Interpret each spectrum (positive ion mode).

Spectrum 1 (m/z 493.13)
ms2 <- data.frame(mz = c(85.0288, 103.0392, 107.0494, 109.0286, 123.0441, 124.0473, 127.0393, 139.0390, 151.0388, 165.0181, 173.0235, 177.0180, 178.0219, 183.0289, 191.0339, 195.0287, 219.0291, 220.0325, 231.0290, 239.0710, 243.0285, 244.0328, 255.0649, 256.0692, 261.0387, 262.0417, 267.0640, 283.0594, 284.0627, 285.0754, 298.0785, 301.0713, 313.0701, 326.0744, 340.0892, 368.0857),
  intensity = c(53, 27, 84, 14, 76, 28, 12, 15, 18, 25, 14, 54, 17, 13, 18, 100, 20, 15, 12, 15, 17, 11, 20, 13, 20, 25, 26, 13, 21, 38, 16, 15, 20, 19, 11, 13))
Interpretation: Low-mass fragments fit 139.0390 C7H7O3+, 127.0393 C6H7O3+, 123.0441 C7H7O2+, 109.0286 C6H5O2+, 107.0494 C7H7O+, 103.0392 C4H7O3+, 85.0288 C4H5O2+. Retention 101 s.

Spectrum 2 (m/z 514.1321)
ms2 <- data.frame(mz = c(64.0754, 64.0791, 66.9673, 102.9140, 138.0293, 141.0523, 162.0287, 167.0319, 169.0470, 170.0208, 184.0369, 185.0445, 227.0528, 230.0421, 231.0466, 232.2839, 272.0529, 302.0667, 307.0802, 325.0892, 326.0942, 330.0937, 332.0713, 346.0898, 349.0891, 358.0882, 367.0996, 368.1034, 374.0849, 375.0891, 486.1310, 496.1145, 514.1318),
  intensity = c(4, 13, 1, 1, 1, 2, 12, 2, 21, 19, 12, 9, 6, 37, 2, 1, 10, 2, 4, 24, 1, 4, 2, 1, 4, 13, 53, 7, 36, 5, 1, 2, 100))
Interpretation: Not annotated. Retention 102 s.

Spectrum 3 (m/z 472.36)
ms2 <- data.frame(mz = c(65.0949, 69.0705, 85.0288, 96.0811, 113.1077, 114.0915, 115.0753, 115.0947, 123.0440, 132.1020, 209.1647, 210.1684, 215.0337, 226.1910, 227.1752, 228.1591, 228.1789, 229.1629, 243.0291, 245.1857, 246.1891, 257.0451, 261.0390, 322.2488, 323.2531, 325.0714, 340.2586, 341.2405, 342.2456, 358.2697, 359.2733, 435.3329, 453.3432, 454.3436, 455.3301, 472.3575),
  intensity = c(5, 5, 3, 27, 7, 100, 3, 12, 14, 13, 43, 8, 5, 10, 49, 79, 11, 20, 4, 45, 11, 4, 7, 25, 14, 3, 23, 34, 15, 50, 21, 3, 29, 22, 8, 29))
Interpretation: Low-mass fragments fit 132.1020 C6H14NO2+, 123.0440 C7H7O2+, 114.0915 C6H12NO+, 113.1077 C6H13N2+, 96.0811 C6H10N+. Retention 102 s.

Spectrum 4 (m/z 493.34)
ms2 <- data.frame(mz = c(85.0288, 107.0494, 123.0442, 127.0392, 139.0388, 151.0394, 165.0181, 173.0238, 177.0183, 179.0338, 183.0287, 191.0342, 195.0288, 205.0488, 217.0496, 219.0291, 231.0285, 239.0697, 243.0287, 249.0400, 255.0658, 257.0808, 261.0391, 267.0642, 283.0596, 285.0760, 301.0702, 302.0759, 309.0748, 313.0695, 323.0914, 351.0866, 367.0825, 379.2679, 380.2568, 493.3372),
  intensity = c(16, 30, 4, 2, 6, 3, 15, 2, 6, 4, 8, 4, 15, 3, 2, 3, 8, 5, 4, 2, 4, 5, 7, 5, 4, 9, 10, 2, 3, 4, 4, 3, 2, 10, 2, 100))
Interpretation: Low-mass fragments fit 139.0388 C7H7O3+, 127.0392 C6H7O3+, 123.0442 C7H7O2+, 107.0494 C7H7O+, 85.0288 C4H5O2+. Retention 102 s.

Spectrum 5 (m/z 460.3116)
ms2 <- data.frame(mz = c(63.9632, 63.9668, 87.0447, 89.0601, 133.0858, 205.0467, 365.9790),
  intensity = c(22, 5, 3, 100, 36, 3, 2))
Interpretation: Low-mass fragments fit 89.0601 C4H9O2+. Often a marker: 89.0601 (polyethylene glycol unit); isomers are possible. Retention 103 s.

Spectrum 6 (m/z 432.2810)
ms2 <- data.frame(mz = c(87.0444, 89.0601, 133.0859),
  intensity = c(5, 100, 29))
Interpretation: Low-mass fragments fit 89.0601 C4H9O2+, 87.0444 C4H7O2+. Often a marker: 89.0601 (polyethylene glycol unit); isomers are possible. Retention 103 s.

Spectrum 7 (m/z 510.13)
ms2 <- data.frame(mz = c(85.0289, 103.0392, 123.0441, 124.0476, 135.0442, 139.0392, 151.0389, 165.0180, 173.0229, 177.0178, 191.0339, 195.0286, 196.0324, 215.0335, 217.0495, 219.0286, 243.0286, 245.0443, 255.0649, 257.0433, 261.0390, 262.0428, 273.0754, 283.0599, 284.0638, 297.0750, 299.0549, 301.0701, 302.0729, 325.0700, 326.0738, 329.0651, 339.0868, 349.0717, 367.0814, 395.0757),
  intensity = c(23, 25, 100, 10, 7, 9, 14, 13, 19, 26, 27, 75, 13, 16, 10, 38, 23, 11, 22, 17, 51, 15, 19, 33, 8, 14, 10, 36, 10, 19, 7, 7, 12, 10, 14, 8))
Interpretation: Tentative composition C23H25O13+. What was isolated is the M+1 isotope of that ion. Confidence 0.53. Retention 104 s.

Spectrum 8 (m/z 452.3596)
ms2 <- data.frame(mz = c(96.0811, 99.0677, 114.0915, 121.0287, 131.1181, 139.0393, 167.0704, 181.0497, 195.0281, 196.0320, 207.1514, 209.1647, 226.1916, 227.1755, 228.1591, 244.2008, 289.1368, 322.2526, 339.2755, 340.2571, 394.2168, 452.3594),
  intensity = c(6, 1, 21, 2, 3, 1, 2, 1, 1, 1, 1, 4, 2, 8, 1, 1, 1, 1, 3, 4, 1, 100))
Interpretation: Low-mass fragments fit 131.1181 C6H15N2O+, 114.0915 C6H12NO+, 96.0811 C6H10N+. Retention 104 s.

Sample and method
Sample origin: Euphorbiaceae
MS platform: Q-Exactive Plus
Preparation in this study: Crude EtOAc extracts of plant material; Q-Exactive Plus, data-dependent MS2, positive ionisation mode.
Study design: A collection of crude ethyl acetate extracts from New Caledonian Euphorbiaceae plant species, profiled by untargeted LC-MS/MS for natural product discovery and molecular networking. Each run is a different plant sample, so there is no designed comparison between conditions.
Method: Q-Exactive Plus, ddMS2, positive mode
Extract: ethyl acetate
Setting: New Caledonia
Material: plant crude extract
Project: New Caledonian Euphorbiaceae part1
